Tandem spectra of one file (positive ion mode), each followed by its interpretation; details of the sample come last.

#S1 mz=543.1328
106.864 , 0.60
107.139 , 0.50
215.239 , 0.60
381.080 , 9.70 = C15H18NaO10+ (C6H10O5 lost)
543.133 , 100.00 = C21H28NaO15+ (precursor)
Call: Best ion formula, uncertain: C21H28NaO15+. CE 27.5.

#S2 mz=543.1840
159.041 , 1.50
185.043 , 0.70 = C6H10NaO5+
381.131 , 2.90 = C20H22NaO6+ (C6H10O5 lost)
543.184 , 100.00 = C26H32NaO11+ (precursor)
Call: Likely Matairesinoside, COc1cc(CC2COC(=O)C2Cc2ccc(OC3OC(CO)C(O)C(O)C3O)c(OC)c2)ccc1O or a close isomer (C26H32O11, [M+Na]+). CE 27.5.
Structure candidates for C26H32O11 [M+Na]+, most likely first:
Matairesinoside, COc1cc(CC2COC(=O)C2Cc2ccc(OC3OC(CO)C(O)C(O)C3O)c(OC)c2)ccc1O (0.35)
Styraxlignolide d, COc1cc(CC2C(=O)OCC2Cc2ccc(OC3OC(CO)C(O)C(O)C3O)c(OC)c2)ccc1O (0.23)
Symplocosin, COc1cc(C2OCC3C(c4ccc(OC5OC(CO)C(O)C(O)C5O)c(OC)c4)OCC23)ccc1O (0.06)
Styraxlignolide c, COc1ccc(CC2C(=O)OCC2Cc2ccc(OC3OC(CO)C(O)C(O)C3O)c(OC)c2)cc1O (0.03)
something else (0.33)

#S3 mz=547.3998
55.055 , 39.70 = C4H7+
57.034 , 16.10 = C3H5O+
67.055 , 84.18 = C5H7+
69.071 , 32.20 = C5H9+
79.055 , 45.41 = C6H7+
81.034 , 62.99 = C5H5O+
81.071 , 84.08 = C6H9+
83.086 , 34.69 = C6H11+
91.055 , 35.69 = C7H7+
93.070 , 41.99 = C7H9+
95.050 , 32.69 = C6H7O+
95.086 , 57.91 = C7H11+
97.102 , 20.10 = C7H13+
105.070 , 33.91 = C8H9+
107.050 , 10.80 = C7H7O+
107.086 , 25.49 = C8H11+
109.102 , 28.10 = C8H13+
119.086 , 24.90 = C9H11+
121.102 , 17.00 = C9H13+
125.096 , 12.70 = C8H13O+
129.070 , 9.70 = C10H9+
131.086 , 15.80 = C10H11+
133.101 , 16.00 = C10H13+
135.117 , 12.00 = C10H15+
145.101 , 11.60 = C11H13+
147.117 , 12.40 = C11H15+
157.102 , 9.60 = C12H13+
193.123 , 24.90 = C12H17O2+
227.128 , 12.10 = C12H19O4+
267.159 , 58.11 = C15H23O4+
303.267 , 10.00
337.274 , 50.98 = C21H37O3+
455.352 , 17.40 = C30H47O3+ (C3H8O3 lost)
473.362 , 11.20 = C30H49O4+ (C3H6O2 lost)
529.389 , 78.81 = C33H53O5+ (H2O lost)
547.399 , 100.00 = C33H55O6+ (precursor)
Call: Best ion formula, uncertain: C33H55O6+. CE 27.5.

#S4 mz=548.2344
69.034 , 13.79 = C4H5O+
79.055 , 14.70 = C6H7+
81.034 , 12.60 = C5H5O+
81.071 , 10.10 = C6H9+
83.050 , 14.90 = C5H7O+
85.029 , 29.91 = C4H5O2+
87.008 , 9.90 = C3H3O3+
93.071 , 19.70 = C7H9+
97.029 , 11.20 = C5H5O2+
97.065 , 12.70 = C6H9O+
105.070 , 31.81 = C8H9+
107.050 , 13.40 = C7H7O+
107.086 , 13.20 = C8H11+
109.029 , 11.00 = C6H5O2+
119.050 , 16.30 = C8H7O+
121.065 , 20.00 = C8H9O+
125.060 , 18.10 = C7H9O2+
127.039 , 14.79 = C6H7O3+
131.086 , 11.60 = C10H11+
143.070 , 10.80 = C7H11O3+
145.101 , 49.29 = C11H13+
157.087 , 14.10 = C8H13O3+
159.117 , 16.30 = C12H15+
163.112 , 75.88 = C11H15O+
173.096 , 45.51 = C12H13O+
187.112 , 35.21 = C13H15O+
189.128 , 12.10 = C13H17O+
191.107 , 18.60 = C12H15O2+
197.097 , 10.40 = C14H13O+
205.123 , 22.50 = C13H17O2+
215.107 , 40.80 = C14H15O2+
233.118 , 100.00 = C14H17O3+
239.163 , 11.60
251.128 , 41.99 = C14H19O4+
265.145 , 12.00 = C15H21O4+
283.154 , 31.49 = C15H23O5+
Call: Best ion formula, uncertain: C24H38NO13+. CE 27.5.

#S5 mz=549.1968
55.019 , 11.10 = C3H3O+
69.034 , 11.10 = C4H5O+
85.029 , 33.59 = C4H5O2+
105.070 , 9.60 = C8H9+
107.050 , 15.30 = C7H7O+
123.044 , 12.00 = C7H7O2+
129.070 , 10.00 = C10H9+
131.050 , 14.90 = C9H7O+
137.060 , 19.80 = C8H9O2+
157.065 , 9.50 = C11H9O+
167.071 , 100.00 = C9H11O3+
175.076 , 10.60 = C11H11O2+
191.070 , 29.39 = C11H11O3+
193.086 , 16.10 = C11H13O3+
217.086 , 22.00 = C13H13O3+
219.080 , 11.70 = C16H11O+
231.081 , 11.20 = C17H11O+
247.075 , 12.30 = C17H11O2+
249.092 , 9.70 = C17H13O2+
275.071 , 10.00 = C18H11O3+
276.079 , 12.30 = C18H12O3+•
277.087 , 14.00 = C18H13O3+
279.102 , 12.81 = C18H15O3+
287.070 , 9.40 = C19H11O3+
291.101 , 15.20
305.081 , 31.20
307.096 , 18.10
319.097 , 28.00
321.112 , 14.40 = C20H17O4+
337.107 , 48.29 = C20H17O5+
339.123 , 26.39 = C20H19O5+
351.123 , 59.18 = C21H19O5+ (C6H14O7 lost)
353.140 , 11.50 = C21H21O5+ (C6H12O7 lost)
357.134 , 45.09 = C20H21O6+ (C7H12O6 lost)
369.134 , 60.01 = C21H21O6+ (C6H12O6 lost)
387.144 , 28.81 = C21H23O7+ (C6H10O5 lost)
Call: [M+H]+ of C27H32O12; a weak lead is COc1cc(C2Oc3c(OC)cc(C=CC=O)cc3C2COC2OC(CO)C(O)C(O)C2O)cc(OC)c1O or something close to it. Class: 2-arylbenzofuran flavonoids. CE 27.5.
Structure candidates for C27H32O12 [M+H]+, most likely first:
COc1cc(C2Oc3c(OC)cc(C=CC=O)cc3C2COC2OC(CO)C(O)C(O)C2O)cc(OC)c1O (0.29)
something else (0.71)

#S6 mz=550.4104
55.055 , 25.71 = C4H7+
57.034 , 22.71 = C3H5O+
67.055 , 91.31 = C5H7+
69.071 , 30.10 = C5H9+
79.055 , 64.50 = C6H7+
81.034 , 16.80 = C5H5O+
81.071 , 64.31 = C6H9+
83.050 , 13.31 = C5H7O+
83.086 , 15.41 = C6H11+
85.066 , 5.40 = C5H9O+
91.055 , 31.49 = C7H7+
93.070 , 81.01 = C7H9+
95.050 , 10.70 = C6H7O+
95.086 , 43.60 = C7H11+
97.065 , 13.20 = C6H9O+
97.102 , 13.79 = C7H13+
105.070 , 16.10 = C8H9+
107.086 , 52.29 = C8H11+
109.102 , 20.90 = C8H13+
117.070 , 10.30 = C9H9+
119.086 , 16.80 = C9H11+
121.102 , 26.81 = C9H13+
131.086 , 11.20 = C10H11+
133.101 , 10.60 = C10H13+
135.117 , 57.62 = C10H15+
145.101 , 12.70 = C11H13+
147.117 , 6.60 = C11H15+
149.132 , 6.10 = C11H17+
163.112 , 6.70 = C11H15O+
181.122 , 14.79 = C11H17O2+
255.159 , 100.00 = C14H23O4+
261.222 , 14.20 = C18H29O+
335.258 , 71.78 = C21H35O3+
515.374 , 98.68 = C32H51O5+ (H2O + NH3 lost)
532.406 , 14.20
550.418 , 14.29 = C32H56NO6+ (precursor)
Call: Best ion formula, uncertain: C32H56NO6+. CE 27.5.

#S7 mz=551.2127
55.019 , 4.60 = C3H3O+
69.034 , 5.00 = C4H5O+
85.029 , 6.20 = C4H5O2+
103.055 , 6.70 = C8H7+
107.050 , 4.90 = C7H7O+
129.070 , 11.00 = C10H9+
131.049 , 7.10 = C9H7O+
137.060 , 22.30 = C8H9O2+
149.060 , 10.00 = C9H9O2+
157.065 , 10.20 = C11H9O+
163.076 , 4.20 = C10H11O2+
167.070 , 39.70 = C9H11O3+
177.055 , 20.50 = C10H9O3+
181.050 , 12.70 = C9H9O4+
189.091 , 11.40 = C12H13O2+
217.086 , 6.60 = C13H13O3+
261.091 , 4.20 = C18H13O2+
371.149 , 100.00 = C21H23O6+ (C6H12O6 lost)
551.210 , 4.50 = C27H35O12+ (precursor)
Call: Ion C27H35O12+, likely [M+H]+ of C27H34O12; structure open. CE 27.5.
Structure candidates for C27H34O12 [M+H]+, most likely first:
COc1cc(CC2COC(=O)C2Cc2cc(OC)c(O)c(OC)c2)ccc1OC1OC(CO)C(O)C(O)C1O (in silico) (0.06)
COc1cc(CC2COC(=O)C2Cc2cc(OC)c(OC3OC(CO)C(O)C(O)C3O)c(OC)c2)ccc1O (in silico) (0.04)
something else (0.90)

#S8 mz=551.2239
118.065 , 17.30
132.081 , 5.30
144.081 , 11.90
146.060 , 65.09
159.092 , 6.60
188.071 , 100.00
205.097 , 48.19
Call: Formula candidates: C26H35N2O11+ 0.65. Assuming C26H35N2O11+: fragment formulas: 205.097 C11H13N2O2+, 188.071 C11H10NO2+, 159.092 C10H11N2+, 146.060 C9H8NO+, 144.081 C10H10N+, 132.081 C9H10N+, 118.065 C8H8N+. CE 27.5.

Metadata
Organism listed for the study: Forsythia viridissima
Mass spectrometer: Q Exactive
Title: Reference metabolome of Forsythia viridissima, several tissues, redundant spectra removed
